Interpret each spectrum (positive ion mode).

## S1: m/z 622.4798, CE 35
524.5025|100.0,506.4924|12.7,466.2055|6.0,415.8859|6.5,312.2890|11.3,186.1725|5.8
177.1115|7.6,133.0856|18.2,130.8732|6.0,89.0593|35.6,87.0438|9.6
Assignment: Likely formula C33H68NO7P ([M+H]+, ion C33H69NO7P+). The spectrum may be mixed. Observed at 142 s.
Peak assignments: 524.5025 C33H66NO3+ (H3PO4 lost); 312.2890 C19H38NO2+; 87.0438 C4H7O2+

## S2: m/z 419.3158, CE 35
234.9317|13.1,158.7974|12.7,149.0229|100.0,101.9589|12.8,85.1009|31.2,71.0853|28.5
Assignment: Likely formula C26H42O4 ([M+H]+, ion C26H43O4+). Observed at 142 s.
Peak assignments: 149.0229 C8H5O3+; 85.1009 C6H13+; 71.0853 C5H11+
Structure candidates for C26H42O4 [M+H]+, most likely first: Diisononyl phthalate, CC(C)CCCCCCOC(=O)c1ccccc1C(=O)OCCCCCCC(C)C 0.30; Bis(3,5,5-trimethylhexyl) phthalate, CC(CCOC(=O)c1ccccc1C(=O)OCCC(C)CC(C)(C)C)CC(C)(C)C 0.05; bis(2,4-dimethylheptyl) benzene-1,2-dicarboxylate, CCCC(C)CC(C)COC(=O)c1ccccc1C(=O)OCC(C)CC(C)CCC 0.03; other 0.62

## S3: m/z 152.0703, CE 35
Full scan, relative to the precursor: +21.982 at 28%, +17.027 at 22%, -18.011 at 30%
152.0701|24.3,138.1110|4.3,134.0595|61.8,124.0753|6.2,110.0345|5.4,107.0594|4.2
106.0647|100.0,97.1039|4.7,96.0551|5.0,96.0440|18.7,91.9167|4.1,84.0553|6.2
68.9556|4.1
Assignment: Likely formula C8H9NO2 ([M+H]+, ion C8H10NO2+). Observed at 143 s.
Peak assignments: 152.0701 C8H10NO2+ (precursor); 134.0595 C8H8NO+ (H2O lost); 124.0753 C7H10NO+ (CO lost); 106.0647 C7H8N+ (CH2O2 lost); 96.0440 C5H6NO+ (C3H4O lost)

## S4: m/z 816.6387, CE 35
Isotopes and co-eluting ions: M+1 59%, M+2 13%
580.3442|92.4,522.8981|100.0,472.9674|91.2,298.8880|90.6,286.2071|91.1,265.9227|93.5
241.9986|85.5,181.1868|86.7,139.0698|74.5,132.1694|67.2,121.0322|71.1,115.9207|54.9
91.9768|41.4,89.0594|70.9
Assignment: Ion formula probably C42H90NO13+. This scan alone may not settle the call. Some main peaks are unassigned, so the spectrum may be mixed. Observed at 143 s.

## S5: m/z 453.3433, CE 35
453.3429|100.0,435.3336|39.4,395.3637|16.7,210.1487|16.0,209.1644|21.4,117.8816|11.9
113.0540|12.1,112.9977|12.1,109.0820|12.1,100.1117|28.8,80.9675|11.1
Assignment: Ion formula probably C24H45N4O4+. This scan alone may not settle the call. The spectrum may be mixed. Observed at 143 s.

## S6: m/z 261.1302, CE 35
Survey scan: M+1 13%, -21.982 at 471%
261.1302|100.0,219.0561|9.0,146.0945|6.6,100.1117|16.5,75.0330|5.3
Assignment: Ion formula C10H22NaO6+; adduct and structure open. Another ion of the same compound would help confirm this. Observed at 143 s.

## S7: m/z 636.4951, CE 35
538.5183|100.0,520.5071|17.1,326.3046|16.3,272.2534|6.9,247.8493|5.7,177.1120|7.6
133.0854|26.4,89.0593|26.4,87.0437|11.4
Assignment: Likely formula C34H70NO7P ([M+H]+, ion C34H71NO7P+). The spectrum may be mixed. Observed at 144 s.
Peak assignments: 538.5183 C34H68NO3+ (H3PO4 lost); 326.3046 C20H40NO2+; 87.0437 C4H7O2+

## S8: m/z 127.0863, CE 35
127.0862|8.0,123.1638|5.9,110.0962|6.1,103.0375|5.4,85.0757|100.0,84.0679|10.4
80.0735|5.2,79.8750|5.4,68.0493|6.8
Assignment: Likely formula C6H10N2O ([M+H]+, ion C6H11N2O+). This scan alone may not settle the call. The spectrum may be mixed. Observed at 145 s.
Peak assignments: 127.0862 C6H11N2O+ (precursor); 85.0757 C4H9N2+ (C2H2O lost); 68.0493 C4H6N+ (C2H5NO lost)
Structure candidates for C6H10N2O [M+H]+, most likely first: CC(=O)NC(=N)C1CC1 (in silico) 0.07; 1-(4,5-dihydro-1H-imidazol-2-yl)propan-2-one, CC(=O)CC1=NCCN1 0.07; other 0.86

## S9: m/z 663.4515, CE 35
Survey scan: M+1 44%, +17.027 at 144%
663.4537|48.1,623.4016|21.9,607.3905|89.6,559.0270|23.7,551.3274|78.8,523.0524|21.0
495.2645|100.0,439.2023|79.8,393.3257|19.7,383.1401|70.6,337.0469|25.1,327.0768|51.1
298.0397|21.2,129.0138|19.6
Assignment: [M+H]+ of C42H63O4P; probably Tris(2,4-di-tert-butylphenyl)phosphate, CC(C)(C)c1ccc(OP(=O)(Oc2ccc(C(C)(C)C)cc2C(C)(C)C)Oc2ccc(C(C)(C)C)cc2C(C)(C)C)c(C(C)(C)C)c1 or a near isomer. Likely class: Organic phosphoric acids and derivatives. Observed at 145 s.
Peak assignments: 663.4537 C42H64O4P+ (precursor); 607.3905 C38H56O4P+ (C4H8 lost); 551.3274 C34H48O4P+; 495.2645 C30H40O4P+; 439.2023 C26H32O4P+; 383.1401 C22H24O4P+; 327.0768 C18H16O4P+
Structure candidates for C42H63O4P [M+H]+, most likely first: Tris(2,4-di-tert-butylphenyl)phosphate, CC(C)(C)c1ccc(OP(=O)(Oc2ccc(C(C)(C)C)cc2C(C)(C)C)Oc2ccc(C(C)(C)C)cc2C(C)(C)C)c(C(C)(C)C)c1 0.44; other 0.56

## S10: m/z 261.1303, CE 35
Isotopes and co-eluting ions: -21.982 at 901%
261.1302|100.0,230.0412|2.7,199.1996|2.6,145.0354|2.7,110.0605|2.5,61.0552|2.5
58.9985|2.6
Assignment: Ion formula C10H22NaO6+; adduct and structure open. Another ion of the same compound would help confirm this. Observed at 146 s.

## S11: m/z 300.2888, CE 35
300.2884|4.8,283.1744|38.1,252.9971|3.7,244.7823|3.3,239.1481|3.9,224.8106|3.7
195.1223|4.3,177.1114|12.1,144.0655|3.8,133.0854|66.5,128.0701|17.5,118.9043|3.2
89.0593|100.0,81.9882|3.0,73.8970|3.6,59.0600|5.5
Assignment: Ion formula C18H38NO2+; adduct and structure open. This scan alone may not settle the call. The spectrum may be mixed. Observed at 147 s.

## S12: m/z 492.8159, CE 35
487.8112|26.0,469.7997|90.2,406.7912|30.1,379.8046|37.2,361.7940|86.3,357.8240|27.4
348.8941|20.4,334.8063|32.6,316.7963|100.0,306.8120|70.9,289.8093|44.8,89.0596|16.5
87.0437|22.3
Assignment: Reads as inorganic or metal-containing ion. Observed at 149 s.

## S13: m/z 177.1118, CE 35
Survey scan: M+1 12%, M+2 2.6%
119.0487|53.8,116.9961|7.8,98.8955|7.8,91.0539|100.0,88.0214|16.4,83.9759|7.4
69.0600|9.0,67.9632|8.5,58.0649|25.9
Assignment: Ion formula probably C8H17O4+. Observed at 150 s.
Peak assignments: 91.0539 C7H7+ (CH10O4 lost)

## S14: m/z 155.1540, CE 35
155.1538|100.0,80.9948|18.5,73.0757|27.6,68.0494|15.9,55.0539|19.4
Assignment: Likely formula C9H18N2 ([M+H]+, ion C9H19N2+). Observed at 150 s.
Peak assignments: 155.1538 C9H19N2+ (precursor); 73.0757 C3H9N2+ (C6H10 lost); 68.0494 C4H6N+ (C5H13N lost); 55.0539 C4H7+
Structure candidates for C9H18N2 [M+H]+, most likely first: N,N-dimethyl-N'-(4-methylpent-1-en-2-yl)methanimidamide, C=C(CC(C)C)N=CN(C)C 0.15; other 0.85

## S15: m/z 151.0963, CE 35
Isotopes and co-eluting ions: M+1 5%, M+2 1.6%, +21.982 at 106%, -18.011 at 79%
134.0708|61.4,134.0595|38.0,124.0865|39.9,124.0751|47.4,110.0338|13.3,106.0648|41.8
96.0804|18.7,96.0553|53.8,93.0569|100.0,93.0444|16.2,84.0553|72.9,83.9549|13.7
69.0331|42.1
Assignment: Ion formula probably C6H15O4+. This scan alone may not settle the call. Some main peaks are unassigned, so the spectrum may be mixed. Observed at 150 s.

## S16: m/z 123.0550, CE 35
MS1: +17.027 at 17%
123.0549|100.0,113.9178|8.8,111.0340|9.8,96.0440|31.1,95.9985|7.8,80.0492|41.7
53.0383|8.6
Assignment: [M+H]+ of C6H6N2O, probably Nicotinamide, NC(=O)c1cccnc1. Likely class: Pyridines and derivatives. Observed at 151 s.
Peak assignments: 123.0549 C6H7N2O+ (precursor); 96.0440 C5H6NO+ (HCN lost); 80.0492 C5H6N+ (HNCO lost); 53.0383 C4H5+ (C2H2N2O lost)
Structure candidates for C6H6N2O [M+H]+, most likely first: Nicotinamide, NC(=O)c1cccnc1 0.85; Isonicotinamide, NC(=O)c1ccncc1 0.04; other 0.11

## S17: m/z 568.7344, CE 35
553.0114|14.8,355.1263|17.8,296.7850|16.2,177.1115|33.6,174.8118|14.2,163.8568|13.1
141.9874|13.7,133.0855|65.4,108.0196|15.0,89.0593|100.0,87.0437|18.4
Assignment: No annotation. Observed at 151 s.

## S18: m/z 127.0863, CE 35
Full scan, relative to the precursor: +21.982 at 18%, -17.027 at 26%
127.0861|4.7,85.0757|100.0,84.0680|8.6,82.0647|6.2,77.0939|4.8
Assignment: Likely formula C6H10N2O ([M+H]+, ion C6H11N2O+). Observed at 152 s.
Peak assignments: 127.0861 C6H11N2O+ (precursor); 85.0757 C4H9N2+ (C2H2O lost); 82.0647 C5H8N+ (CH3NO lost)

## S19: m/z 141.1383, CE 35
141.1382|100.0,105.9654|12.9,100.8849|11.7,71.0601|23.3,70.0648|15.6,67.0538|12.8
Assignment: Likely formula C8H16N2 ([M+H]+, ion C8H17N2+). Observed at 152 s.
Peak assignments: 141.1382 C8H17N2+ (precursor); 71.0601 C3H7N2+ (C5H10 lost); 70.0648 C4H8N+ (C4H9N lost); 67.0538 C5H7+ (C3H10N2 lost)
Structure candidates for C8H16N2 [M+H]+, most likely first: 1,2,3,5,6,7,8,9-octahydropyrazolo[1,2-a]diazepine, C1CCN2CCCN2CC1 0.18; N-ethyl-N'-pentan-3-ylmethanediimine, CCN=C=NC(CC)CC 0.07; N-[(E)-butan-2-ylideneamino]but-3-en-2-amine, C=CC(C)NN=C(C)CC 0.06; other 0.69

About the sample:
Source: Homo sapiens
Instrument: Obitrap ID-X Tribrid
Decomposition stage: Skeletonised
Time: 219 days post-mortem
Material: tibial bone
Clinical group: deceased body donor
Method: HILIC, positive ESI, metabolomics
Project: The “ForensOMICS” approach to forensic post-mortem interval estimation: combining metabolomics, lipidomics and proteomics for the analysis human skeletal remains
